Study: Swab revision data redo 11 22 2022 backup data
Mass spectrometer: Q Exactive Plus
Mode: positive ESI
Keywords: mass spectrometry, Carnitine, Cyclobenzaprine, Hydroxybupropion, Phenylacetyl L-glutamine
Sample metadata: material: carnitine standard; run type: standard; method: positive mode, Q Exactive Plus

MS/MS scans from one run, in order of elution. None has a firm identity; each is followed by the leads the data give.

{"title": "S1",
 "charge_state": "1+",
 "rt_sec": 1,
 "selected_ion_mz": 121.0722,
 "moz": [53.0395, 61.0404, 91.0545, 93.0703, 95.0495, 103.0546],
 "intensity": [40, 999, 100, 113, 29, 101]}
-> Tentative composition C2H9N4O2+. Estimated probability 0.64.

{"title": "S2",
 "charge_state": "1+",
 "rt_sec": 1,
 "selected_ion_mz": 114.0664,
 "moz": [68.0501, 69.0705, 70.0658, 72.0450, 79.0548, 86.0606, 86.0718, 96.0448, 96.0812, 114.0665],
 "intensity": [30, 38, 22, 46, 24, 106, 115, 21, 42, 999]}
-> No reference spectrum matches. Candidate ion formulas, none certain: C4H8N3O+ (63% of fragment height). Neutral losses: CO to 86.0718. By mass alone: 86.0606 C4H8NO+, 72.0450 C3H6NO+, 70.0658 C4H8N+, 69.0705 C5H9+, 68.0501 C4H6N+. Commonly read as 70.0658 (proline immonium), though other structures fit.

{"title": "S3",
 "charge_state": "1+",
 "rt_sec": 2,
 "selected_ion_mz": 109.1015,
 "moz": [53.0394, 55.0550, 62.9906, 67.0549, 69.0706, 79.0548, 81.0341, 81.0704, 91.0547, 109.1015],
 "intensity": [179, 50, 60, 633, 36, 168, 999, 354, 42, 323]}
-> Ion formula C8H13+; adduct and structure open. Estimated probability 1.00.
Assigned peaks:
109.1015 precursor
81.0704 C6H9+ (loss of C2H4)
79.0548 C6H7+ (loss of C2H6)
67.0549 C5H7+ (loss of C3H6)
55.0550 C4H7+ (loss of C4H6)
53.0394 C4H5+ (loss of C4H8)

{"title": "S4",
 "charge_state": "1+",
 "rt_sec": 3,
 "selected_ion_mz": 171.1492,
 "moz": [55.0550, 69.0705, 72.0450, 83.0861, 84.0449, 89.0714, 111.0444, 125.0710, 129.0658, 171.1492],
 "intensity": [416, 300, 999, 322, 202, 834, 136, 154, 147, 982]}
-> C9H19N2O+; most likely C9H18N2O as [M+H]+. No structure assigned. Estimated probability 0.75.
Assigned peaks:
171.1492 precursor
89.0714 C3H9N2O+ (loss of C6H10)
84.0449 C4H6NO+ (loss of C5H13N)
83.0861 C6H11+ (loss of C3H8N2O)
72.0450 C3H6NO+ (loss of C6H13N)
69.0705 C5H9+
55.0550 C4H7+
Structure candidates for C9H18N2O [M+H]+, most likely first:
3-Cyclohexyl-1,1-dimethylurea, CN(C)C(=O)NC1CCCCC1 (0.15)
other (0.85)

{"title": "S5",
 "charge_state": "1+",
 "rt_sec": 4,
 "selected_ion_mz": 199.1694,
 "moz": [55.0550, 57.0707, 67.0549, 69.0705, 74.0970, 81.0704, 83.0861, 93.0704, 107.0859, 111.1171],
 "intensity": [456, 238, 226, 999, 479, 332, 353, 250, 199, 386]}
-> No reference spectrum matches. No formula scored well. By mass alone: 111.1171 C8H15+, 83.0861 C6H11+, 81.0704 C6H9+, 69.0705 C5H9+, 67.0549 C5H7+, 57.0707 C4H9+, 55.0550 C4H7+.

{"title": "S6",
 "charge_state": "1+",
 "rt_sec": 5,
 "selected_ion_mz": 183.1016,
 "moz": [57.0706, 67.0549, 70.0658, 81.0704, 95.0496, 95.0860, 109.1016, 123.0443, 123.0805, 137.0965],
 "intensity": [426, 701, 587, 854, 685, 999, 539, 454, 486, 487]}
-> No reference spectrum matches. No formula scored well. Neutral losses: CH2O2 to 137.0965, C2H4O2 to 123.0805, C2H2O3 to 109.1016. By mass alone: 137.0965 C9H13O+, 123.0443 C7H7O2+, 109.1016 C8H13+, 95.0860 C7H11+, 95.0496 C6H7O+, 81.0704 C6H9+, 67.0549 C5H7+, 57.0706 C4H9+.

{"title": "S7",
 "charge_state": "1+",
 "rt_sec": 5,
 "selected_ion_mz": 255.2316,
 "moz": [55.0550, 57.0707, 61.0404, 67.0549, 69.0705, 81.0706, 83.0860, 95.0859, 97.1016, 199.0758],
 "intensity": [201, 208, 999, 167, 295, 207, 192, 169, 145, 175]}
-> Ion formula C16H31O2+; adduct and structure open. Estimated probability 1.00.
Assigned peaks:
97.1016 C7H13+
95.0859 C7H11+
83.0860 C6H11+
81.0706 C6H9+
69.0705 C5H9+
67.0549 C5H7+
57.0707 C4H9+
55.0550 C4H7+

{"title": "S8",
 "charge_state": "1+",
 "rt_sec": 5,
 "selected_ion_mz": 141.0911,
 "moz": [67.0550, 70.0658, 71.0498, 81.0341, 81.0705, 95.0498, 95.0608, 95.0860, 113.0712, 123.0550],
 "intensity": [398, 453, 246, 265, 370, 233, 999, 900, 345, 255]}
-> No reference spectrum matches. No formula scored well. Neutral losses: CH2O2 to 95.0860, C2H6O to 95.0498, C2H4O2 to 81.0705. By mass alone: 113.0712 C5H9N2O+, 95.0860 C7H11+, 95.0608 C5H7N2+, 95.0498 C6H7O+, 81.0705 C6H9+, 81.0341 C5H5O+, 71.0498 C4H7O+, 70.0658 C4H8N+, 67.0550 C5H7+. Commonly read as 70.0658 (proline immonium), though other structures fit.
